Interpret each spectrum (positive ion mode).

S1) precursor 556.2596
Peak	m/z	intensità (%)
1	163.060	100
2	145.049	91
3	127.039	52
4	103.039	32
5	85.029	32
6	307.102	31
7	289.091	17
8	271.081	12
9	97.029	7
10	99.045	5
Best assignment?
Fragment formulas: 163.060 C6H11O5+, 145.049 C6H9O4+, 127.039 C6H7O3+. Tentative composition C23H42NO14+. Confidence 0.51. RT 277 s.

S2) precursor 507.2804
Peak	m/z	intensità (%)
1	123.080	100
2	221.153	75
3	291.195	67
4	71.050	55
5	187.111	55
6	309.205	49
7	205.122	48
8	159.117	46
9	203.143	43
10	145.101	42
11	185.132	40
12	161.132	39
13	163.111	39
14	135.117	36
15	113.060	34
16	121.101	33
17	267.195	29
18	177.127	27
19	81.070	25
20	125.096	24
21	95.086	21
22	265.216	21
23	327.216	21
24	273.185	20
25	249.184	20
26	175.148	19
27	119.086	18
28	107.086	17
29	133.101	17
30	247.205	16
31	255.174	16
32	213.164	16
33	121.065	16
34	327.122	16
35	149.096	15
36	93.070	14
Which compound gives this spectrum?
Tentative composition C24H43O11+. This scan alone may not settle the call. Confidence 0.83. RT 280 s.

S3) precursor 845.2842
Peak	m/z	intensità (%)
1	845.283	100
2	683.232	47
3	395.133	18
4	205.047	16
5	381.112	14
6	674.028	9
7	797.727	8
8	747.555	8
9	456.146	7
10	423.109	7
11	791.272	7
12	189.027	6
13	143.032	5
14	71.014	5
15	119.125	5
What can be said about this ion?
Tentative composition C39H50NaO19+. Another ion of the same compound would help confirm this. Confidence 0.72. RT 282 s.

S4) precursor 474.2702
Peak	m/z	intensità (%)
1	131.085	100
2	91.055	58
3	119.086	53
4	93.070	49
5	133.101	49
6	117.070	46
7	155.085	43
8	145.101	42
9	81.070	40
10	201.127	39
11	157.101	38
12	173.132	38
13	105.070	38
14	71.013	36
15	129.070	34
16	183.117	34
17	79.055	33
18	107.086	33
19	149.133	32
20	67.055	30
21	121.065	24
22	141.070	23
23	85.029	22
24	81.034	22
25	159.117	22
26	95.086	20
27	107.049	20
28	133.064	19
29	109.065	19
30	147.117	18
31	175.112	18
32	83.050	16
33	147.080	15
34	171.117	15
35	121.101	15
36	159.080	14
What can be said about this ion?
Tentative composition C23H40NO9+. This scan alone may not settle the call. Confidence 0.81. RT 286 s.

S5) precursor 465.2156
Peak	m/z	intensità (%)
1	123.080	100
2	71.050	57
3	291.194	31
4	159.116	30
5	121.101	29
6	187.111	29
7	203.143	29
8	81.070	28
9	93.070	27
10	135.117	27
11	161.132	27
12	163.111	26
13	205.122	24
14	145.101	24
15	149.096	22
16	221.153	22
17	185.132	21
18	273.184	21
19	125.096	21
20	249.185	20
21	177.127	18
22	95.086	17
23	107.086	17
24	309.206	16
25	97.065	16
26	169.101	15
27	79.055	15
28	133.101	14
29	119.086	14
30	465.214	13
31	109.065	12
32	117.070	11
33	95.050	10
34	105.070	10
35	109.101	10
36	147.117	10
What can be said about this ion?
Tentative composition C25H29N4O5+. This scan alone may not settle the call. Confidence 0.67. RT 286 s.

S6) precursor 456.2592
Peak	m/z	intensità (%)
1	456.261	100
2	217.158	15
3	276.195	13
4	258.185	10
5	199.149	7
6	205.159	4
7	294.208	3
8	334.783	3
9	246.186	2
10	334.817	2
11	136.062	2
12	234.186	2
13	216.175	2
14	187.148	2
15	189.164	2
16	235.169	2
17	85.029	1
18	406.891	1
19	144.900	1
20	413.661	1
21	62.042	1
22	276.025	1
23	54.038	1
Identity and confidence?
Peaks explained: 276.195 C17H26NO2+, 217.158 C15H21O+. Tentative composition C23H38NO8+. Confidence 0.89. RT 288 s.

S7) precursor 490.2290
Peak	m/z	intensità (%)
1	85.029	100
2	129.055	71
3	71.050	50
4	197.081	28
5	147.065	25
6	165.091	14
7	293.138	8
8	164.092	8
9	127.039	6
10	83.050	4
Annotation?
Fragment formulas: 197.081 C10H13O4+, 129.055 C6H9O3+, 85.029 C4H5O2+, 71.050 C4H7O+. Tentatively Eugenol rutinoside, C=CCc1ccc(OC2OC(COC3OC(C)C(O)C(O)C3O)C(O)C(O)C2O)c(OC)c1 or a related isomer (C22H32O11, [M+NH4]+). Confidence 0.52. RT 289 s.
Candidates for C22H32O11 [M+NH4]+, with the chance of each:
Eugenol rutinoside, C=CCc1ccc(OC2OC(COC3OC(C)C(O)C(O)C3O)C(O)C(O)C2O)c(OC)c1 35%
other 65%

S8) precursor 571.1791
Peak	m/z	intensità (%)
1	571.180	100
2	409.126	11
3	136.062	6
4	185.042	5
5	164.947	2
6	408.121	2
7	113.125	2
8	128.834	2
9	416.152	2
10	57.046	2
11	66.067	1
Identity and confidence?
Tentative composition C27H32NaO12+. RT 289 s.

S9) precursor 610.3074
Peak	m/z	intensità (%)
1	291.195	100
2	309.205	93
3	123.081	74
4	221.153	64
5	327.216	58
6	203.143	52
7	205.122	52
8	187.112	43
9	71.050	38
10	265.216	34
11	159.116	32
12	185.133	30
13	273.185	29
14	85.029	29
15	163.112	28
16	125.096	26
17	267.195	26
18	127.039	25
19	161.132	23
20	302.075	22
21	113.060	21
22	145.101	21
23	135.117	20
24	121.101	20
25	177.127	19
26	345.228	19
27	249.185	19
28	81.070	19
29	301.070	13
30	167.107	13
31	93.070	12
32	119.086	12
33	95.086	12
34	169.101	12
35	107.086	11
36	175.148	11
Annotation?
Tentative composition C27H48NO14+. Confidence 0.77. RT 297 s.

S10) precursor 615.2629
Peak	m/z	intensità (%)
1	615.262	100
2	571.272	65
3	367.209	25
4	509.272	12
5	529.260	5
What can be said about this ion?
Tentative composition C27H44NaO14+. Confidence 0.73. RT 298 s.

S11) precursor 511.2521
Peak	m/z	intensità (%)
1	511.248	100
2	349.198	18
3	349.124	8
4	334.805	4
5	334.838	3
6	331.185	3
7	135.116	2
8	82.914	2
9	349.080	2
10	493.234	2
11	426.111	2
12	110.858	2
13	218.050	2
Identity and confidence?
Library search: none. No confident formula. Neutral losses: C6H10O5 to 349.198. Fragments with one fitting formula: 135.116 C10H15+. RT 299 s.

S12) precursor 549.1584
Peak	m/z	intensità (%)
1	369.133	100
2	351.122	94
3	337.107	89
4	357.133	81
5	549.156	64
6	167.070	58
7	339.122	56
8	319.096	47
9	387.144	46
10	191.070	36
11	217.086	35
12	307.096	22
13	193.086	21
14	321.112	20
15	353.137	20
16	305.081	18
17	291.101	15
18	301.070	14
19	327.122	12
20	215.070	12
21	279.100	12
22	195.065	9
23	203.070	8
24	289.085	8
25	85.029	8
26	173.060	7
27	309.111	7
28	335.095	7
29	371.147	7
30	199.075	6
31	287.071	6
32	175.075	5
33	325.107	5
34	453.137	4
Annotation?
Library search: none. Formula candidates: C26H29O13+ (100% of fragment height). The first would be C26H28O13 as [M+H]+. Assuming C26H29O13+: fragments: 369.133 C21H21O6+, 351.122 C21H19O5+, 337.107 C20H17O5+. RT 300 s.

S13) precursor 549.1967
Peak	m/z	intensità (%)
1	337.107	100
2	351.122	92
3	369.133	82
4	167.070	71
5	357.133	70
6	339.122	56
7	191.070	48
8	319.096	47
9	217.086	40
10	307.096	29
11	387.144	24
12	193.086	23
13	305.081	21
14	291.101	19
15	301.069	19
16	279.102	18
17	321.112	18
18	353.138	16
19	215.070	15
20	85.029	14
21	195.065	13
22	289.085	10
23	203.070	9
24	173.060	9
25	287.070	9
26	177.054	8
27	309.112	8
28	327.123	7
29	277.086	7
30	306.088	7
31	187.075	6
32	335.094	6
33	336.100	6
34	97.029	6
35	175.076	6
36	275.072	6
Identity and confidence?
Fragment formulas: 369.133 C21H21O6+, 351.122 C21H19O5+, 337.107 C20H17O5+, 167.070 C9H11O3+. Tentatively COc1cc(C2Oc3c(OC)cc(C=CC=O)cc3C2COC2OC(CO)C(O)C(O)C2O)cc(OC)c1O or a related isomer (C27H32O12, [M+H]+). Likely class: 2-arylbenzofuran flavonoids. Confidence 0.51. RT 301 s.
Candidates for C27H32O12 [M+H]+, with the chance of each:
COc1cc(C2Oc3c(OC)cc(C=CC=O)cc3C2COC2OC(CO)C(O)C(O)C2O)cc(OC)c1O 29%
other 71%

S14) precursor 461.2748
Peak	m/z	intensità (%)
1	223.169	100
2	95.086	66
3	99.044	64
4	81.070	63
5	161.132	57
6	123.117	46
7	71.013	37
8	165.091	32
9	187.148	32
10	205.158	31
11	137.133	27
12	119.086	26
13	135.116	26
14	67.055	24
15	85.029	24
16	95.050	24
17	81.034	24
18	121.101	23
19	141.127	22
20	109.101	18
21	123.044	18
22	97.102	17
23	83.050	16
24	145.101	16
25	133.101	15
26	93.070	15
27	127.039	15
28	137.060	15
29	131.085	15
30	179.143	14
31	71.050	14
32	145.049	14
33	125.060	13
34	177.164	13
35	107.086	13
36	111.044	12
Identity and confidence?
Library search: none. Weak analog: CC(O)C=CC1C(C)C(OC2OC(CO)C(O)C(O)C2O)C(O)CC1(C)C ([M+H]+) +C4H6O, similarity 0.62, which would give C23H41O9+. Formula candidates: C23H41O9+ (100% of fragment height). The first would be C23H40O9 as [M+H]+. Assuming C23H41O9+: main product ions: 223.169 C14H23O2+, 95.086 C7H11+. RT 302 s.

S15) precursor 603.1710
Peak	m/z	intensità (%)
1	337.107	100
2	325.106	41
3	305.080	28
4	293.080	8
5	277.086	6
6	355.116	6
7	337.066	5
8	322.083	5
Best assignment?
Fragments: 337.107 C20H17O5+, 325.106 C19H17O5+, 305.080 C19H13O4+. Tentative composition C29H31O14+. Confidence 0.85. RT 303 s.

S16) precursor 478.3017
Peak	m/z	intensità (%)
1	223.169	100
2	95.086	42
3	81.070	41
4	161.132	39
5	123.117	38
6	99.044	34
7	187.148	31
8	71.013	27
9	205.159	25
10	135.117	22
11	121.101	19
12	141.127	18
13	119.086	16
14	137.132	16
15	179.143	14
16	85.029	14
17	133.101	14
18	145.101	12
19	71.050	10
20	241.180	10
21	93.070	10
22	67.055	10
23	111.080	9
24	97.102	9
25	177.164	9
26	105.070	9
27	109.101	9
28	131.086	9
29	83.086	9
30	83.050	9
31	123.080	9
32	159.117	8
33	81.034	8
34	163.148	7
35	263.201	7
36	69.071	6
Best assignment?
Tentative composition C23H44NO9+. Another ion of the same compound would help confirm this. Confidence 0.71. RT 303 s.

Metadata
Source: Leucanthemum
Acquired on: Orbitrap Fusion
Study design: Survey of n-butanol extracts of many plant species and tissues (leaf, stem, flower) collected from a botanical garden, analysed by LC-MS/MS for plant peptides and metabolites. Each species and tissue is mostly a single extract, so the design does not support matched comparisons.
Setting: botanical garden, adult live plants
Material: leaf
Data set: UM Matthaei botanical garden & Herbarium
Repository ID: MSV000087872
